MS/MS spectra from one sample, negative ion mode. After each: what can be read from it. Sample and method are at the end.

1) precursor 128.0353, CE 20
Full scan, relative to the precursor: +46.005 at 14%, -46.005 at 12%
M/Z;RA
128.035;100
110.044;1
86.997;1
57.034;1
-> Composition C5H6NO3-; not identified further. A better scan would help confirm this. Confidence 0.98. RT = 266 s

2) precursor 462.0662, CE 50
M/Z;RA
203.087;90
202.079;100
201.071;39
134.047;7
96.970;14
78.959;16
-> Reads as copper adduct ion (CuC14H25NO12-). Confidence 0.53. RT = 258 s

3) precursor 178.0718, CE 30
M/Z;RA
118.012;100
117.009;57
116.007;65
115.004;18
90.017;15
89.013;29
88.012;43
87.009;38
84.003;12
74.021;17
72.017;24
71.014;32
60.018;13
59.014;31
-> Precursor loses C3H9NO2 to 87.009. Tentative composition C6H12NO5-. A better scan would help confirm this. Some main peaks are unassigned, so the spectrum may be mixed. RT = 258 s

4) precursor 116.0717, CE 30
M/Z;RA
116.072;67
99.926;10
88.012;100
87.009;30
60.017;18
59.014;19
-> Tentative composition C5H10NO2-. Some main peaks are unassigned, so the spectrum may be mixed. The spectrum may be mixed. RT = 257 s

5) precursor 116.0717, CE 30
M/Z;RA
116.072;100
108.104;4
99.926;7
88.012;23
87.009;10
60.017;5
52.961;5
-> Tentative composition C5H10NO2-. The spectrum may be mixed. RT = 262 s

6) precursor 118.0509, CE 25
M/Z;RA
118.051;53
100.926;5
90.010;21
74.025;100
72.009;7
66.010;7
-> C4H8NO3-; most likely C4H9NO3 as [M-H]-. No structure assigned. A better scan would help confirm this. Confidence 0.91. The spectrum may be mixed. RT = 262 s.
Possible structures for C4H9NO3 [M-H]- (probability): threonine, CC(O)C(N)C(=O)O: 0.14; O-methylserine, COCC(N)C(=O)O: 0.04; 2,3-dihydroxybutanamide, CC(O)C(O)C(N)=O: 0.03; none of these: 0.79

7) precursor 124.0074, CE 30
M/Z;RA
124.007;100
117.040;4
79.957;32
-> Taurine, NCCS(=O)(=O)O; C2H7NO3S, [M-H]-. No standard was run. A better scan would help confirm this. Confidence 0.90. RT = 259 s.
Possible structures for C2H7NO3S [M-H]- (probability): Taurine, NCCS(=O)(=O)O: 0.90; none of these: 0.10

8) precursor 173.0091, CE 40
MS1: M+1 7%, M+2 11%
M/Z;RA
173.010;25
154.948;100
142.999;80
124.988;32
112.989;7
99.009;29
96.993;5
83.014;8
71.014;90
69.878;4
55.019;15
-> Precursor loses CH2O to 142.999, C2H2O3 to 99.009. Peaks explained: 142.999 C5H3O5-, 71.014 C3H3O2-. Composition C6H5O6-; not identified further. Likely class: Lactones. Confidence 1.00. RT = 263 s

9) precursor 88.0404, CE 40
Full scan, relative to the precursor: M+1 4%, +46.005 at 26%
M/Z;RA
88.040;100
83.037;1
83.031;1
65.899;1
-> Tentative composition C3H6NO2-. RT = 262 s

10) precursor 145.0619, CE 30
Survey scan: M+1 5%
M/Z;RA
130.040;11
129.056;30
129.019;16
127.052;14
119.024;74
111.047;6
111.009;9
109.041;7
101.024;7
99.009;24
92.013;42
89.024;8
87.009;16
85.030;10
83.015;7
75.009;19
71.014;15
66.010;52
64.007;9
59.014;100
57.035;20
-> Precursor loses H2O to 127.052. Peaks explained: 99.009 C4H3O3-, 59.014 C2H3O2-, 57.035 C3H5O-. Composition C5H9N2O3-; not identified further. RT = 259 s

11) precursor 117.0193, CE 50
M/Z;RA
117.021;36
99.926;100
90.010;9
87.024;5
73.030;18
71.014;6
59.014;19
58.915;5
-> Main product ions: 73.030 C3H5O2-, 71.014 C3H3O2-, 59.014 C2H3O2-. Composition C4H5O4-; not identified further. The spectrum may be mixed. RT = 266 s

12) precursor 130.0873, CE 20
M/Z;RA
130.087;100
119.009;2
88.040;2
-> Precursor loses C3H6 to 88.040. Composition C6H12NO2-; not identified further. A better scan would help confirm this. Confidence 0.96. RT = 262 s

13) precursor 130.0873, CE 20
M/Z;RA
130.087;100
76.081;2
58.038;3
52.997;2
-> Composition C6H12NO2-; not identified further. RT = 257 s

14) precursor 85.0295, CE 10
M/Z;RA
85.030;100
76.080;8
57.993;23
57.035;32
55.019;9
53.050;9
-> Precursor loses CO to 57.035. Fragment formulas: 57.035 C3H5O-, 55.019 C3H3O-. C4H5O2-; most likely C4H6O2 as [M-H]-. No structure assigned. Confidence 0.83. The spectrum may be mixed. RT = 262 s.
Possible structures for C4H6O2 [M-H]- (probability): Methacrylic acid, C=C(C)C(=O)O: 0.24; Cyclopropane carboxylic acid, O=C(O)C1CC1: 0.09; 5-oxabicyclo[2.1.0]pentan-1-ol, OC12CCC1O2: 0.07; none of these: 0.60

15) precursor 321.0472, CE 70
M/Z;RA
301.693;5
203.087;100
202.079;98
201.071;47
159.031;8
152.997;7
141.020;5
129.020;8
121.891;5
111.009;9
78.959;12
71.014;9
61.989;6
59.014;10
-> Low-mass fragments fit 129.020 C5H5O4-, 111.009 C5H3O3-, 71.014 C3H3O2-, 59.014 C2H3O2-. The spectrum may be mixed. RT = 263 s

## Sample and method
Mass spectrometer: Thermo Orbitrap Exploris 120
Run type: pooled QC
Sample: chromatography: HILIC; Premier ZHILIC column (2.1 × 100 mm, 1.7 μm); material: Colon
Dataset: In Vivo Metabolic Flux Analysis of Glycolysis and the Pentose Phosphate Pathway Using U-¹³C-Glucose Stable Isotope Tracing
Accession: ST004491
